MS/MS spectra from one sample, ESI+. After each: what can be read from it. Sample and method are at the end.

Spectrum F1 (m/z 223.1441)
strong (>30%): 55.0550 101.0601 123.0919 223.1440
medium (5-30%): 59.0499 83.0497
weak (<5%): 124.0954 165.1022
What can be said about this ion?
Best ion formula, uncertain: C12H19N2O2+. Estimated probability 0.84. Retention time: 0.5 min.
Annotated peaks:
m/z 55.0550 C4H7+
m/z 59.0499 C3H7O+
m/z 83.0497 C5H7O+
m/z 101.0601 C5H9O2+
m/z 123.0919 C7H11N2+
m/z 165.1022 C9H13N2O+
m/z 223.1440 C12H19N2O2+ (precursor)

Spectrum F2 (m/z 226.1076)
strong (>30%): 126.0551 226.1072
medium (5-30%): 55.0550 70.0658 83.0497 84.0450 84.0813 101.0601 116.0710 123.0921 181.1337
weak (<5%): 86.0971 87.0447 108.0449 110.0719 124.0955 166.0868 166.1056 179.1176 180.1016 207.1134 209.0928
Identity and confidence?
Likely formula C11H15NO4 ([M+H]+, ion C11H16NO4+). Estimated probability 0.87. Retention time: 0.5 min.
Annotated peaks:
m/z 55.0550 C4H7+
m/z 70.0658 C4H8N+
m/z 83.0497 C5H7O+
m/z 84.0450 C4H6NO+
m/z 84.0813 C5H10N+
m/z 86.0971 C5H12N+
m/z 87.0447 C4H7O2+
m/z 101.0601 C5H9O2+
m/z 108.0449 C6H6NO+
m/z 116.0710 C5H10NO2+
m/z 126.0551 C6H8NO2+
m/z 166.0868 C9H12NO2+
m/z 180.1016 C10H14NO2+
m/z 226.1072 C11H16NO4+ (precursor)
Candidates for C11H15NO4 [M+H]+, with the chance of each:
5-(3-hydroxy-2-methyl-4-oxo-1-pyridinyl)pentanoic acid, Cc1c(O)c(=O)ccn1CCCCC(=O)O, p=0.09
Cc1cc(O)cc(=O)n1CCCCC(=O)O (in silico), p=0.05
something else, p=0.86

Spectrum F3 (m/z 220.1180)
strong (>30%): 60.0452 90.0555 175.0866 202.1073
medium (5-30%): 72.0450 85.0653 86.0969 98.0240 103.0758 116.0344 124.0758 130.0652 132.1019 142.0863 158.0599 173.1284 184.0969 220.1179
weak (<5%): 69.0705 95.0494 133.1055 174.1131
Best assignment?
Likely pantothenic acid, CC(C)(CO)C(O)C(=O)NCCC(=O)O (C9H17NO5, [M+H]+). Estimated probability 0.82. Retention time: 0.5 min.
Annotated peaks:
m/z 60.0452 C2H6NO+
m/z 72.0450 C3H6NO+
m/z 85.0653 C5H9O+
m/z 86.0969 C5H12N+
m/z 90.0555 C3H8NO2+
m/z 98.0240 C4H4NO2+
m/z 103.0758 C5H11O2+ from *C(O)C(C)(C)CO
m/z 116.0344 C4H6NO3+ from *C(=O)NCCC(=O)O
m/z 124.0758 C7H10NO+
m/z 130.0652 C9H8N+
m/z 132.1019 C6H14NO2+
m/z 142.0863 C7H12NO2+
m/z 174.1131 C8H16NO3+
m/z 184.0969 C9H14NO3+
m/z 202.1073 C9H16NO4+
m/z 220.1179 C9H18NO5+ (precursor)
Candidates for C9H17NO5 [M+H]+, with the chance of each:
pantothenic acid, CC(C)(CO)C(O)C(=O)NCCC(=O)O, p=0.82
something else, p=0.18

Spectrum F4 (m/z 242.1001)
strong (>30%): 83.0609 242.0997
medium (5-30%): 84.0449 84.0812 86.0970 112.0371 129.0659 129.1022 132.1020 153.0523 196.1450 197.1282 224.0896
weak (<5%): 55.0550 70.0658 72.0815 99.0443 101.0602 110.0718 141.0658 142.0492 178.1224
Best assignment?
Composition C9H17NNaO5+; not identified further. Estimated probability 0.99. Retention time: 0.5 min.
Annotated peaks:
m/z 55.0550 C4H7+
m/z 70.0658 C4H8N+
m/z 72.0815 C4H10N+
m/z 84.0449 C4H6NO+
m/z 84.0812 C5H10N+
m/z 86.0970 C5H12N+
m/z 99.0443 C5H7O2+
m/z 101.0602 C5H9O2+
m/z 112.0371 C3H7NNaO2+
m/z 132.1020 C6H14NO2+
m/z 142.0492 C6H8NO3+
m/z 153.0523 C6H10NaO3+
m/z 224.0896 C9H15NNaO4+
m/z 242.0997 C9H17NNaO5+ (precursor)

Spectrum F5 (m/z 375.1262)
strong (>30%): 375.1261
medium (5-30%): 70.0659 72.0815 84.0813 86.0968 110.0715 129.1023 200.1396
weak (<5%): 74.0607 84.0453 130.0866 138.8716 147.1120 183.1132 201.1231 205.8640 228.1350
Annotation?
Low-mass fragments fit 130.0866 C6H12NO2+, 129.1023 C6H13N2O+, 110.0715 C5H8N3+, 86.0968 C5H12N+, 84.0813 C5H10N+. Commonly read as 110.0715 (histidine immonium), 86.0968 (leucine or isoleucine immonium), 84.0813 (lysine or pipecolate immonium), though other structures fit. No formula scored well. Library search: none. Retention time: 0.5 min.

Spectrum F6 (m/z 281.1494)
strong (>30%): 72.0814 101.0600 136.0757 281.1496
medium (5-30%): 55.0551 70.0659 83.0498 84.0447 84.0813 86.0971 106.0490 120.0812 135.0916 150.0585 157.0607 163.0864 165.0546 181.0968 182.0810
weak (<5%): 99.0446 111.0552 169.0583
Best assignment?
[M+H]+ of C14H20N2O4; a weak lead is Val-Tyr, CC(C)C(N)C(=O)NC(Cc1ccc(O)cc1)C(=O)O or something close to it. Estimated probability 0.55. Retention time: 0.5 min.
Annotated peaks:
m/z 55.0551 C4H7+
m/z 70.0659 C4H8N+
m/z 72.0814 C4H10N+
m/z 83.0498 C5H7O+
m/z 84.0447 C4H6NO+
m/z 84.0813 C5H10N+
m/z 86.0971 C5H12N+
m/z 99.0446 C5H7O2+
m/z 101.0600 C5H9O2+
m/z 111.0552 C5H7N2O+
m/z 120.0812 C8H10N+
m/z 135.0916 C8H11N2+
m/z 136.0757 C8H10NO+
m/z 157.0607 C6H9N2O3+
m/z 163.0864 C9H11N2O+
m/z 165.0546 C9H9O3+
m/z 181.0968 C9H13N2O2+
m/z 182.0810 C9H12NO3+
m/z 281.1496 C14H21N2O4+ (precursor)
Candidates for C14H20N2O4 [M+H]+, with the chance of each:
Val-Tyr, CC(C)C(N)C(=O)NC(Cc1ccc(O)cc1)C(=O)O, p=0.55
something else, p=0.45

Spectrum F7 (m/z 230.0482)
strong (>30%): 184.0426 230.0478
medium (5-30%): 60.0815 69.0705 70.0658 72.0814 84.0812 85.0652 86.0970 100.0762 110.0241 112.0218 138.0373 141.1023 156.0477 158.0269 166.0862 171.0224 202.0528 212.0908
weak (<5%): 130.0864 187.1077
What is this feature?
Likely formula C9H11NO4S ([M+H]+, ion C9H12NO4S+). Likely class: Carboxylic acids and derivatives. This scan alone may not settle the call. Estimated probability 0.74. Retention time: 0.6 min.
Annotated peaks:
m/z 69.0705 C5H9+
m/z 70.0658 C4H8N+
m/z 84.0812 C5H10N+
m/z 85.0652 C5H9O+
m/z 100.0762 C5H10NO+
m/z 110.0241 C5H4NO2+
m/z 112.0218 C5H6NS+
m/z 130.0864 C6H12NO2+
m/z 138.0373 C7H8NS+
m/z 156.0477 C7H10NOS+
m/z 158.0269 C6H8NO2S+
m/z 166.0862 C9H12NO2+
m/z 184.0426 C8H10NO2S+
m/z 202.0528 C8H12NO3S+
m/z 230.0478 C9H12NO4S+ (precursor)
Candidates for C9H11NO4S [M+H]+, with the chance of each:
CC1=C(C)C(=O)N(C(CS)C(=O)O)C1=O (in silico), p=0.06
CC1=C(O)C(=O)C2(C)SCC(C(=O)O)N12, p=0.04
something else, p=0.90

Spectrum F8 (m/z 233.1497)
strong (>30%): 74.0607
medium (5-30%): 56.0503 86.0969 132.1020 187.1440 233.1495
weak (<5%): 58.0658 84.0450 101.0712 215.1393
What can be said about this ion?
Likely formula C10H20N2O4 ([M+H]+, ion C10H21N2O4+). Estimated probability 0.99. Retention time: 0.6 min.
Annotated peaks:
m/z 56.0503 C3H6N+
m/z 74.0607 C3H8NO+
m/z 86.0969 C5H12N+
m/z 101.0712 C4H9N2O+
m/z 132.1020 C6H14NO2+
m/z 187.1440 C9H19N2O2+
m/z 233.1495 C10H21N2O4+ (precursor)
Candidates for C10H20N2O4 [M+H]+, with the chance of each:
Threonylleucine, CC(C)CC(NC(=O)C(N)C(C)O)C(=O)O, p=0.30
Thr-Ile, CCC(C)C(NC(=O)C(N)C(C)O)C(=O)O, p=0.10
something else, p=0.60

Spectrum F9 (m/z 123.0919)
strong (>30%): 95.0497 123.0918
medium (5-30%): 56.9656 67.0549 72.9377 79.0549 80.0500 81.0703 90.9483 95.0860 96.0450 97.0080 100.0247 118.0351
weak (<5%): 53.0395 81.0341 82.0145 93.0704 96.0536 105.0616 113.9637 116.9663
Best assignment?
Best ion formula, uncertain: C7H11N2+. May be an in-source fragment. Retention time: 0.6 min.

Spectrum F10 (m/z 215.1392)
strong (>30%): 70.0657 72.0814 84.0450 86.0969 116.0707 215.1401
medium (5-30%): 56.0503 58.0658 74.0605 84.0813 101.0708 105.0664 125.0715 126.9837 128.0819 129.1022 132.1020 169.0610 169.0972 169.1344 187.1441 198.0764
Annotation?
Likely formula C10H18N2O3 ([M+H]+, ion C10H19N2O3+). Likely class: Carboxylic acids and derivatives. This scan alone may not settle the call. Estimated probability 0.82. Retention time: 0.6 min.
Annotated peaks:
m/z 56.0503 C3H6N+
m/z 58.0658 C3H8N+
m/z 70.0657 C4H8N+
m/z 72.0814 C4H10N+
m/z 74.0605 C3H8NO+
m/z 84.0450 C4H6NO+
m/z 84.0813 C5H10N+
m/z 86.0969 C5H12N+
m/z 101.0708 C4H9N2O+
m/z 105.0664 C3H9N2O2+
m/z 116.0707 C5H10NO2+
m/z 125.0715 C6H9N2O+
m/z 129.1022 C6H13N2O+
m/z 132.1020 C6H14NO2+
m/z 169.0972 C8H13N2O2+
m/z 169.1344 C9H17N2O+
m/z 187.1441 C9H19N2O2+
m/z 215.1401 C10H19N2O3+ (precursor)

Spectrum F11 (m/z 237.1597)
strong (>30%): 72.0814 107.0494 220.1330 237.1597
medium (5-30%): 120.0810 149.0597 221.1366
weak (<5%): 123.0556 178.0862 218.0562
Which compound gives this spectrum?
[M+H]+ of C13H20N2O2; best candidate, uncertain: N-(4-aminobutyl)-3-(4-hydroxyphenyl)propanimidic acid, NCCCCNC(=O)CCc1ccc(O)cc1. Estimated probability 0.63. Retention time: 0.6 min.
Annotated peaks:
m/z 72.0814 C4H10N+
m/z 107.0494 C7H7O+
m/z 120.0810 C8H10N+
m/z 123.0556 C6H7N2O+
m/z 149.0597 C9H9O2+
m/z 220.1330 C13H18NO2+
m/z 237.1597 C13H21N2O2+ (precursor)
Candidates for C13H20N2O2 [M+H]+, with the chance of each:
N-(4-aminobutyl)-3-(4-hydroxyphenyl)propanimidic acid, NCCCCNC(=O)CCc1ccc(O)cc1, p=0.63
N-(4-aminobutyl)-3-(2-hydroxyphenyl)propanamide, NCCCCNC(=O)CCc1ccccc1O, p=0.04
something else, p=0.33

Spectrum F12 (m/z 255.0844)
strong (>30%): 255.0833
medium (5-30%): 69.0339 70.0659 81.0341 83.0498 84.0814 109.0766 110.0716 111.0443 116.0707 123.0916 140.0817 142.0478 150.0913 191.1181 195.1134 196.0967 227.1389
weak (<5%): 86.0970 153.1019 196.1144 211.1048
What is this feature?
Low-mass fragments fit 150.0913 C9H12NO+, 140.0817 C6H10N3O+, 123.0916 C7H11N2+, 116.0707 C5H10NO2+, 111.0443 C6H7O2+, 110.0716 C5H8N3+, 109.0766 C6H9N2+, 84.0814 C5H10N+, 83.0498 C5H7O+, 81.0341 C5H5O+, 69.0339 C4H5O+. Commonly read as 110.0716 (histidine immonium), 84.0814 (lysine or pipecolate immonium), though other structures fit. No formula scored well. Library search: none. Retention time: 0.6 min.

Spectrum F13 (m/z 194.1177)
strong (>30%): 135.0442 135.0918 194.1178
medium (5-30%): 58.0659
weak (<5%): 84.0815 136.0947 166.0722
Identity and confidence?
Best ion formula, uncertain: C11H16NO2+. Retention time: 0.6 min.

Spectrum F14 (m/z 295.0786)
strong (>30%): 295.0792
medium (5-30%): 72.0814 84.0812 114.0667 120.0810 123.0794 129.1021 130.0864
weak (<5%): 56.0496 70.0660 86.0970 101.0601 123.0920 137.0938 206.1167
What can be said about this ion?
Low-mass fragments fit 130.0864 C6H12NO2+, 129.1021 C6H13N2O+, 120.0810 C8H10N+, 114.0667 C4H8N3O+, 101.0601 C5H9O2+, 86.0970 C5H12N+, 84.0812 C5H10N+, 56.0496 C3H6N+. Commonly read as 120.0810 (phenylalanine immonium), 86.0970 (leucine or isoleucine immonium), 84.0812 (lysine or pipecolate immonium), though other structures fit. No formula scored well. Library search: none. Retention time: 0.6 min.

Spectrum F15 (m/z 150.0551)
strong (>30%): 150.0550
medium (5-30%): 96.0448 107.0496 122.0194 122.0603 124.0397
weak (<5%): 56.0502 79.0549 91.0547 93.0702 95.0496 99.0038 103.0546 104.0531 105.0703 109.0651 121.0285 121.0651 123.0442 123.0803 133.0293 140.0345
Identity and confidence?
Likely formula C8H7NO2 ([M+H]+, ion C8H8NO2+). Estimated probability 0.76. Retention time: 0.6 min.
Annotated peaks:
m/z 79.0549 C6H7+
m/z 91.0547 C7H7+
m/z 95.0496 C6H7O+
m/z 96.0448 C5H6NO+
m/z 107.0496 C7H7O+
m/z 121.0285 C7H5O2+
m/z 122.0603 C7H8NO+
m/z 123.0442 C7H7O2+
m/z 124.0397 C6H6NO2+
m/z 133.0293 C8H5O2+
m/z 150.0550 C8H8NO2+ (precursor)
Candidates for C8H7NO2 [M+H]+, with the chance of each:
4,5-dihydroisoindole-1,3-dione, O=C1NC(=O)C2=C1C=CCC2, p=0.09
3,7-dihydro-2H-isoindole-1,6-dione, O=C1C=CC2=C(C1)C(=O)NC2, p=0.03
10-oxa-3-azatricyclo[5.2.1.01,5]deca-5,7-dien-4-one, O=C1NCC23CC=C(C=C12)O3, p=0.03
something else, p=0.85

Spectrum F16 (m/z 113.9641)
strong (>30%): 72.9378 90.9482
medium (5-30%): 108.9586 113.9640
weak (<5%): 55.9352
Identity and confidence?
Reads as iron adduct ion (FeC2H4NO+). Estimated probability 0.97. Retention time: 0.7 min.

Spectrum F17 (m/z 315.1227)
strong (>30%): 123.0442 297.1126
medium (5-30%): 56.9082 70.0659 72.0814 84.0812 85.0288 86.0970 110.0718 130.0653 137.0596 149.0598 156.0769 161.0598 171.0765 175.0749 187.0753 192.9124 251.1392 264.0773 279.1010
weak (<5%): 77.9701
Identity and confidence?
Neutral losses: H2O to 297.1126. Low-mass fragments fit 171.0765 C7H11N2O3+, 156.0769 C6H10N3O2+, 130.0653 C9H8N+, 123.0442 C7H7O2+, 110.0718 C5H8N3+, 86.0970 C5H12N+, 85.0288 C4H5O2+, 84.0812 C5H10N+, 72.0814 C4H10N+. Commonly read as 110.0718 (histidine immonium), though other structures fit. No formula scored well. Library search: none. Retention time: 0.7 min.

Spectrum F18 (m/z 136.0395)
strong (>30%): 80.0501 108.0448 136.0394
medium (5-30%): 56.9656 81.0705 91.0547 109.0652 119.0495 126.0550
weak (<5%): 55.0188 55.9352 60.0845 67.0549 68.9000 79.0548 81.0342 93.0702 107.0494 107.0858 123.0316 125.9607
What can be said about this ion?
[M+H-H2O]+ of C7H7NO3; best candidate, uncertain: 5-Aminosalicylic acid, Nc1ccc(O)c(C(=O)O)c1. Likely class: Benzene and substituted derivatives. Estimated probability 0.63. Retention time: 0.7 min.
Annotated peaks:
m/z 80.0501 C5H6N+
m/z 81.0342 C5H5O+
m/z 108.0448 C6H6NO+
m/z 136.0394 C7H6NO2+ (precursor)
Candidates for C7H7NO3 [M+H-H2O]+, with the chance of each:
5-Aminosalicylic acid, Nc1ccc(O)c(C(=O)O)c1, p=0.63
3-Hydroxyanthranilic acid, Nc1c(O)cccc1C(=O)O, p=0.06
3-aminosalicylic acid, Nc1cccc(C(=O)O)c1O, p=0.04
something else, p=0.27

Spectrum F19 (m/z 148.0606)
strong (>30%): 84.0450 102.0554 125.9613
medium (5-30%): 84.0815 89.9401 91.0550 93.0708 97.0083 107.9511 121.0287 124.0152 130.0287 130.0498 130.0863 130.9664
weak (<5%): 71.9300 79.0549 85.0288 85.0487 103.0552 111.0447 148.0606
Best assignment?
Likely glutamic acid, NC(CCC(=O)O)C(=O)O (C5H9NO4, [M+H]+). Likely class: Carboxylic acids and derivatives. Estimated probability 0.89. Retention time: 0.7 min.
Annotated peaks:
m/z 84.0450 C4H6NO+
m/z 85.0288 C4H5O2+
m/z 102.0554 C4H8NO2+
m/z 130.0498 C5H8NO3+
m/z 148.0606 C5H10NO4+ (precursor)
Candidates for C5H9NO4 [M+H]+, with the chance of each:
glutamic acid, NC(CCC(=O)O)C(=O)O, p=0.89
something else, p=0.11

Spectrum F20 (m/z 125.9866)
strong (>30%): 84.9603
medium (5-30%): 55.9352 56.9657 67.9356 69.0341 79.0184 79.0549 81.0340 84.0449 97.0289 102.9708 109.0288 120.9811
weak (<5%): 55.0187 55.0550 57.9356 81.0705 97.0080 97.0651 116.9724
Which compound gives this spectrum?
Reads as calcium adduct ion (CaC3H4NO2+). Estimated probability 0.65. Retention time: 0.7 min.

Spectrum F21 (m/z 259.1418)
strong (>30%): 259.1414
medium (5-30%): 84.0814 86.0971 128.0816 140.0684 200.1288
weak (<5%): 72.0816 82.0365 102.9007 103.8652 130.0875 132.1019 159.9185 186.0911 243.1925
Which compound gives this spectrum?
Likely formula C13H20N2O2 ([M+Na]+, ion C13H20N2NaO2+). Another ion of the same compound would help confirm this. Estimated probability 0.91. Retention time: 0.7 min.
Annotated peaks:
m/z 72.0816 C4H10N+
m/z 84.0814 C5H10N+
m/z 86.0971 C5H12N+
m/z 132.1019 C6H14NO2+
m/z 140.0684 C5H11NNaO2+
m/z 186.0911 C12H12NO+
m/z 200.1288 C11H17N2Na+•
m/z 259.1414 C13H20N2NaO2+ (precursor)

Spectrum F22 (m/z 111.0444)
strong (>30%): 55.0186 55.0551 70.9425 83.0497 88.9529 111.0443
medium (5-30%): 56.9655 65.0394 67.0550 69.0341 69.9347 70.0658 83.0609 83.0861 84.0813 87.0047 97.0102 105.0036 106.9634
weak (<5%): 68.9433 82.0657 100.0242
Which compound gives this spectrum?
Composition C6H7O2+; not identified further. Retention time: 0.7 min.

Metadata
Species: Rattus norvegicus
Mass spectrometer: Q Exactive
This injection: material: feces; method: C18 reverse phase, positive mode, Q Exactive; extract: methanol-water methanol-water (1:1); time: time point 2; strain: Sprague Dawley; treatment: prebiotic diet (GOS and polydextrose); latitude and longitude as deposited: 42.06 N, 87.67 W
Project: ONR Primary - Stool and Plasma
Tags: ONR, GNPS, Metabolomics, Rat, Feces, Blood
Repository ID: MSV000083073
